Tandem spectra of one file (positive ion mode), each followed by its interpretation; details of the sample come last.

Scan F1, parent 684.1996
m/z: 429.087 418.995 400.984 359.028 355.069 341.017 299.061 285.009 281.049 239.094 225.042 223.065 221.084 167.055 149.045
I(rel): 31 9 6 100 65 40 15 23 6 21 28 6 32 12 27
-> Likely siloxane background ion. Estimated probability 0.95. It comes off at 137 s.

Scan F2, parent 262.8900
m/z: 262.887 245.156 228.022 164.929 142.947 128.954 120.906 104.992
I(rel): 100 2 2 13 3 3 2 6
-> Likely inorganic or metal-containing ion. Estimated probability 0.80. It comes off at 40 s.

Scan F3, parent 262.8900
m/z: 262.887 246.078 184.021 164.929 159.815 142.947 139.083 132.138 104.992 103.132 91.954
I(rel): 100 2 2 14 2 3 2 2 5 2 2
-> Likely inorganic or metal-containing ion. Estimated probability 0.80. It comes off at 107 s.

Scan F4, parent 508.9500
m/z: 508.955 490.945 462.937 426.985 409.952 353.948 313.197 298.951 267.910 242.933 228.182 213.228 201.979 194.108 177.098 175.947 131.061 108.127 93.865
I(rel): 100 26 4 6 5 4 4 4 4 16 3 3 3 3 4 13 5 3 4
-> Likely inorganic or metal-containing ion. Estimated probability 0.80. It comes off at 44 s.

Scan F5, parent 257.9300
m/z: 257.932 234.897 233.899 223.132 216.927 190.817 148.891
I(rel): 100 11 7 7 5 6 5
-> Likely inorganic or metal-containing ion. Estimated probability 0.65. It comes off at 75 s.

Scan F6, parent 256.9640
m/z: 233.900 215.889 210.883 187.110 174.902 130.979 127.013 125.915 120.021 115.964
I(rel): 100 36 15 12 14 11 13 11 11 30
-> Likely inorganic or metal-containing ion. Estimated probability 0.65. It comes off at 16 s.

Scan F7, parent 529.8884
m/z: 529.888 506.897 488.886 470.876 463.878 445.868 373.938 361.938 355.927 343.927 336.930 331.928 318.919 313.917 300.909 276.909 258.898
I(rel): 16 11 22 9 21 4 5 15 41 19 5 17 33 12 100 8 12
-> Likely inorganic or metal-containing ion. Estimated probability 0.80. It comes off at 10 s.

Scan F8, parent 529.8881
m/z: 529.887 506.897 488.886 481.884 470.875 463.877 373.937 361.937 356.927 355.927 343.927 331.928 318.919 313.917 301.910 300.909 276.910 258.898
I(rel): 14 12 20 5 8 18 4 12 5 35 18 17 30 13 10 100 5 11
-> Likely inorganic or metal-containing ion. Estimated probability 0.80. It comes off at 77 s.

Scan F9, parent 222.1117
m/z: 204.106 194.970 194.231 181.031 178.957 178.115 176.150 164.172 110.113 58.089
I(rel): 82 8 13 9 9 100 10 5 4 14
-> Tentative composition C12H16NO3+. Some main peaks are unassigned, so the spectrum may be mixed. It comes off at 24 s.

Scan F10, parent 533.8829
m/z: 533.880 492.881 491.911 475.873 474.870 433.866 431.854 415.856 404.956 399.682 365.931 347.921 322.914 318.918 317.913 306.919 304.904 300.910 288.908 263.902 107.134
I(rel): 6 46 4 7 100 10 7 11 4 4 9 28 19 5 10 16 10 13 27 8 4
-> Likely inorganic or metal-containing ion. Estimated probability 0.80. It comes off at 12 s.

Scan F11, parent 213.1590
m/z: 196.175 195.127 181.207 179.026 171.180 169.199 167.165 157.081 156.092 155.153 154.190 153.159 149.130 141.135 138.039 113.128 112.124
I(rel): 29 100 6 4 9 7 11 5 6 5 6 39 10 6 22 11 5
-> Ion formula C11H21N2O2+; adduct and structure open. A better scan would help confirm this. Some main peaks are unassigned, so the spectrum may be mixed. It comes off at 82 s.

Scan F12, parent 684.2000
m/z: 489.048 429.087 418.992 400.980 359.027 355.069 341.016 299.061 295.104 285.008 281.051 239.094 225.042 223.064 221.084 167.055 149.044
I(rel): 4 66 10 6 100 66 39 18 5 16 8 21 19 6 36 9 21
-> Likely siloxane background ion. Estimated probability 0.95. It comes off at 73 s.

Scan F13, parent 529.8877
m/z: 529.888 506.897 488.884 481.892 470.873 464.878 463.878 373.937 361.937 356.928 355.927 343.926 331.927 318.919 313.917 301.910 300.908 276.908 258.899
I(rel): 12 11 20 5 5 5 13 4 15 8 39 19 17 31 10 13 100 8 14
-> Likely inorganic or metal-containing ion. Estimated probability 0.80. It comes off at 141 s.

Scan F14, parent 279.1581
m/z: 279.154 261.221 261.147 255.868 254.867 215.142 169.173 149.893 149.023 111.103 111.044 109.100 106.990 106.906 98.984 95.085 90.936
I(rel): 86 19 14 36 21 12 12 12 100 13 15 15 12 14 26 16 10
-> C16H23O4+; most likely C16H22O4 as [M+H]+. No structure assigned. It comes off at 21 s.

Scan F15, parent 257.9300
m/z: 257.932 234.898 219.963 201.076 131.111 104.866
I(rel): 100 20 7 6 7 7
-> Likely inorganic or metal-containing ion. Estimated probability 0.65. It comes off at 140 s.

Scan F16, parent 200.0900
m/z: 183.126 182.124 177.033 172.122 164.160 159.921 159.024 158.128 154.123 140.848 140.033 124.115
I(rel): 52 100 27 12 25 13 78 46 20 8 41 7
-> Low-mass fragments fit 140.033 C6H6NO3+. It comes off at 36 s.

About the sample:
Organism or sample type: Homo sapiens
MS platform: LTQ Orbitrap Velos
Study design: Primary human airway epithelial cells were infected with icMERS-CoV or mock-infected and collected over a time course (0 to 48 h) for lipidomics. The design allows comparison of infected versus mock cells at matched time points.
Sample metadata: method: lipidomics, positive mode, LTQ Orbitrap Velos, HSS T3 column; material: primary human airway epithelial cells; time: 48 h; treatment: mock infection; extract: MPLEx chloroform/methanol, organic phase
Study: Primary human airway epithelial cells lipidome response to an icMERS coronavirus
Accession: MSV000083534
